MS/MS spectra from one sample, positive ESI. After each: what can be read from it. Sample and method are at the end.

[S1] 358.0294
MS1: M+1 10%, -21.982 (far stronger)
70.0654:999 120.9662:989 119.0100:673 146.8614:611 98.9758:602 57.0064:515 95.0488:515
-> Ion formula probably C11H14NNaO9P+. A better scan would help confirm this. Some main peaks are unassigned, so the spectrum may be mixed. Elutes at 802 s. CE 50.

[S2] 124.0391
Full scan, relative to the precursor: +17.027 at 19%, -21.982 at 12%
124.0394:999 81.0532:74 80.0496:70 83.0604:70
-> C6H6NO2+; most likely C6H5NO2 as [M+H]+. No structure assigned. Elutes at 802 s. CE 50.

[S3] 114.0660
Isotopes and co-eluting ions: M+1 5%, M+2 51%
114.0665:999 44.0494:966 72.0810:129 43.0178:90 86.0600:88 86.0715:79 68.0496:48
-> Likely Creatinine, CN1CC(=O)NC1=N (C4H7N3O, [M+H]+). Class: Carboxylic acids and derivatives. Estimated probability 0.87. Elutes at 803 s. CE 50.
Fragment ions: 114.0665 = C4H8N3O+ (precursor); 86.0715 = C3H8N3+ loss of CO; 44.0494 = C2H6N+ loss of C2H2N2O; 43.0178 = C2H3O+ loss of C2H5N3
Chance of each structure for C4H7N3O [M+H]+: Creatinine, CN1CC(=O)NC1=N (0.87); something else (0.13)

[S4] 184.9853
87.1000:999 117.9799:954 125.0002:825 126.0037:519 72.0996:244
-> Reads as inorganic or metal-containing ion. A better scan would help confirm this. Estimated probability 0.78. The spectrum may be mixed. Elutes at 803 s. CE 50.

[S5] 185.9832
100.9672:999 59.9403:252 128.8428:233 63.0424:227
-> Reads as inorganic or metal-containing ion. Estimated probability 0.65. Elutes at 803 s. CE 50.

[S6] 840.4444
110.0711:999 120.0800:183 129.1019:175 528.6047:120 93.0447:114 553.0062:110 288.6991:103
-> Fragments with one fitting formula: 129.1019 C6H13N2O+, 110.0711 C5H8N3+, 93.0447 C5H5N2+. The spectrum may be mixed. Elutes at 803 s. CE 50.

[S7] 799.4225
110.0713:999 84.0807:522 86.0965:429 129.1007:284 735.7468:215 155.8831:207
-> Fragments with one fitting formula: 110.0713 C5H8N3+, 86.0965 C5H12N+, 84.0807 C5H10N+. The spectrum may be mixed. Elutes at 803 s. CE 50.

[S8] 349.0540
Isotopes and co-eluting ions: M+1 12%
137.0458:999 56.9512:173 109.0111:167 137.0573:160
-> Tentatively Inosine-5'-monophosphate, O=c1nc[nH]c2c1ncn2C1OC(COP(=O)(O)O)C(O)C1O or a related isomer (C10H13N4O8P, [M+H]+). Estimated probability 0.52. Elutes at 804 s. CE 50.
Fragment ions: 137.0573 = C6H7N3O+•; 137.0458 = C5H5N4O+
Chance of each structure for C10H13N4O8P [M+H]+: Inosine-5'-monophosphate, O=c1nc[nH]c2c1ncn2C1OC(COP(=O)(O)O)C(O)C1O (0.36); something else (0.64)

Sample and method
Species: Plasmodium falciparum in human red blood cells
Instrument: Thermo Orbitrap Exploris 240
Health: infected
Strain: PfD7-GFP
Time: 8 h
Treatment: vehicle (DMSO)
Material: red blood cells
Run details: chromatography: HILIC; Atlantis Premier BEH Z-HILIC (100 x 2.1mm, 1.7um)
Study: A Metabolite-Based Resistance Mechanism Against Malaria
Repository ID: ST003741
